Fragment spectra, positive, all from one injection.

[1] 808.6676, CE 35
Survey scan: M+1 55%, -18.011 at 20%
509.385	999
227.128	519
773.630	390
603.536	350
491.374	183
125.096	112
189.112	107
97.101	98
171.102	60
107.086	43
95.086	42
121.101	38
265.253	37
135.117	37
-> Ion formula probably C48H90NO8+. tR 550 s.
Peaks:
  773.630 C48H85O7+ (loss of H2O + NH3)
  603.536 C39H71O4+
  509.385 C30H53O6+
  491.374 C30H51O5+
  227.128 C12H19O4+
  189.112 C9H17O4+
  171.102 C9H15O3+
  125.096 C8H13O+
  107.086 C8H11+
  97.101 C7H13+
  95.086 C7H11+

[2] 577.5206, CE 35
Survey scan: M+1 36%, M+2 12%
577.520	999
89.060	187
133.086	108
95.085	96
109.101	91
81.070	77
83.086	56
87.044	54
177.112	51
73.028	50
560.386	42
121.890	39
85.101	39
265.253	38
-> Ion C37H69O4+, likely [M+H-H2O]+ of C37H70O5; structure open. tR 550 s.
Peaks:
  577.520 C37H69O4+ precursor
  265.253 C18H33O+
  109.101 C8H13+
  95.085 C7H11+
  87.044 C4H7O2+
  85.101 C6H13+
  83.086 C6H11+
  81.070 C6H9+
  73.028 C3H5O2+

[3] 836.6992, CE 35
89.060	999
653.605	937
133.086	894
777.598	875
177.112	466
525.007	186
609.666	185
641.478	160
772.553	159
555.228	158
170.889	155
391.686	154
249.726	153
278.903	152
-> Ion formula probably C50H94NO8+. A better scan would help confirm this. The spectrum may be mixed. tR 550 s.

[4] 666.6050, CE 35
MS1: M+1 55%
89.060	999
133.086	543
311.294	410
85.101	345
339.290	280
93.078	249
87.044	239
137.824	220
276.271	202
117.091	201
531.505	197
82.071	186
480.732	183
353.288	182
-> Ion formula probably C41H80NO5+. tR 551 s.
Peaks:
  339.290 C21H39O3+
  311.294 C20H39O2+
  117.091 C6H13O2+
  87.044 C4H7O2+
  85.101 C6H13+

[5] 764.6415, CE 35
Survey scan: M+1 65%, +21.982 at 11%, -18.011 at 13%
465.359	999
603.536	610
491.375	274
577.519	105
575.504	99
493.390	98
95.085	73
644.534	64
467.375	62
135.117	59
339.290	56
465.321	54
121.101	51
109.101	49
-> Ion formula probably C46H86NO7+. tR 551 s.
Peaks:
  603.536 C39H71O4+
  577.519 C37H69O4+
  575.504 C37H67O4+
  493.390 C30H53O5+
  491.375 C30H51O5+
  467.375 C28H51O5+
  465.359 C28H49O5+
  465.321 C27H45O6+
  339.290 C21H39O3+
  135.117 C10H15+
  121.101 C9H13+
  109.101 C8H13+
  95.085 C7H11+

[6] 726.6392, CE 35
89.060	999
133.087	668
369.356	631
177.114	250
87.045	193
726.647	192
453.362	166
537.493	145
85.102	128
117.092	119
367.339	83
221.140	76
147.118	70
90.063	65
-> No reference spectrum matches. Formula: undetermined. By mass alone: 89.060 C4H9O2+, 87.045 C4H7O2+. Often a marker: 89.060 (polyethylene glycol unit); isomers are possible. The spectrum may be mixed. tR 551 s.

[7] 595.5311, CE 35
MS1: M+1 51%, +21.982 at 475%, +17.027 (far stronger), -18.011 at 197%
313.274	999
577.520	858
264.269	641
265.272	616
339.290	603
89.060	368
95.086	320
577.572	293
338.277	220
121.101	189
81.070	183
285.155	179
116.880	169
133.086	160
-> Ion C37H71O5+, likely [M+H]+ of C37H70O5; structure open. Likely class: Glycerolipids. A better scan would help confirm this. tR 551 s.
Peaks:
  577.520 C37H69O4+ (loss of H2O)
  339.290 C21H39O3+
  313.274 C19H37O3+
  121.101 C9H13+
  95.086 C7H11+
  81.070 C6H9+

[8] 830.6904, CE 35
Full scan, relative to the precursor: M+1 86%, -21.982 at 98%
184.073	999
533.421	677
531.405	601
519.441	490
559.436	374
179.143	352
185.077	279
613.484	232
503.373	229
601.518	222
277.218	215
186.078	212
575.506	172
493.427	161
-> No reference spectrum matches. Formula: undetermined. tR 551 s.

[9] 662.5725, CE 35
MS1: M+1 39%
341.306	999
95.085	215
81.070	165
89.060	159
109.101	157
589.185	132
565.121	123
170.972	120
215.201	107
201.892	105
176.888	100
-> Ion C41H76NO5+, likely [M+NH4]+ of C41H72O5; structure open. Likely class: Glycerolipids. tR 552 s.
Peaks:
  341.306 C21H41O3+
  215.201 C13H27O2+
  109.101 C8H13+
  95.085 C7H11+
  81.070 C6H9+

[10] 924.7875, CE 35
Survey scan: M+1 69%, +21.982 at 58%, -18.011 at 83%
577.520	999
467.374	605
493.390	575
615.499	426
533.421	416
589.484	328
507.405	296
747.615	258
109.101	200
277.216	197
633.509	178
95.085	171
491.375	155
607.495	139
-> Ion formula probably C55H106NO9+. tR 552 s.
Peaks:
  607.495 C37H67O6+
  577.520 C37H69O4+
  507.405 C31H55O5+
  493.390 C30H53O5+
  491.375 C30H51O5+
  467.374 C28H51O5+
  277.216 C18H29O2+
  109.101 C8H13+
  95.085 C7H11+

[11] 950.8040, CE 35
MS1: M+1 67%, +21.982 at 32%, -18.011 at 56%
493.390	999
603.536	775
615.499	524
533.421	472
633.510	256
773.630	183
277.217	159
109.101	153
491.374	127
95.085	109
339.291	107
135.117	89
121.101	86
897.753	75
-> Ion formula probably C57H108NO9+. tR 553 s.
Peaks:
  897.753 C57H101O7+ (loss of 2 H2O + NH3)
  633.510 C39H69O6+
  603.536 C39H71O4+
  533.421 C33H57O5+
  493.390 C30H53O5+
  491.374 C30H51O5+
  339.291 C21H39O3+
  277.217 C18H29O2+
  135.117 C10H15+
  121.101 C9H13+
  109.101 C8H13+
  95.085 C7H11+

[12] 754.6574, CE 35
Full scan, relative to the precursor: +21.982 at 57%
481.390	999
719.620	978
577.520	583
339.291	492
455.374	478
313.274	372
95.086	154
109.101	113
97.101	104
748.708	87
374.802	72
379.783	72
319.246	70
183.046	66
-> Ion formula probably C45H88NO7+. tR 553 s.
Peaks:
  719.620 C45H83O6+ (loss of H2O + NH3)
  577.520 C37H69O4+
  481.390 C29H53O5+
  455.374 C27H51O5+
  339.291 C21H39O3+
  313.274 C19H37O3+
  109.101 C8H13+
  97.101 C7H13+
  95.086 C7H11+

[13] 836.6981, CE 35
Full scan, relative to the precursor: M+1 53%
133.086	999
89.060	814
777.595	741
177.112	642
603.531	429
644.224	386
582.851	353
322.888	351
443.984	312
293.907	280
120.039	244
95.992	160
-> Ion formula probably C50H94NO8+. A better scan would help confirm this. tR 554 s.

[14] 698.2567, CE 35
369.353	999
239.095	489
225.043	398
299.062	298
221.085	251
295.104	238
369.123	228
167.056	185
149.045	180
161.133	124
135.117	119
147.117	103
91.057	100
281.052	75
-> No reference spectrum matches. Formula: undetermined. By mass alone: 161.133 C12H17+, 147.117 C11H15+, 135.117 C10H15+. The spectrum may be mixed. tR 554 s.

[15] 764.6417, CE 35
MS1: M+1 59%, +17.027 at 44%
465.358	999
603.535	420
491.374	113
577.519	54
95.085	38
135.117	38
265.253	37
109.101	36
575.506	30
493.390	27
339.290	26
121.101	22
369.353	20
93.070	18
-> Ion formula probably C46H86NO7+. tR 554 s.
Peaks:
  603.535 C39H71O4+
  577.519 C37H69O4+
  491.374 C30H51O5+
  465.358 C28H49O5+

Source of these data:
Source: Homo sapiens
Instrument: Obitrap ID-X Tribrid
Method: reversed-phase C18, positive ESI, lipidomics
Material: tibial bone
Time: 2-10 days (fresh, pre-placement)
Clinical group: deceased body donor
Decomposition stage: Fresh
Project: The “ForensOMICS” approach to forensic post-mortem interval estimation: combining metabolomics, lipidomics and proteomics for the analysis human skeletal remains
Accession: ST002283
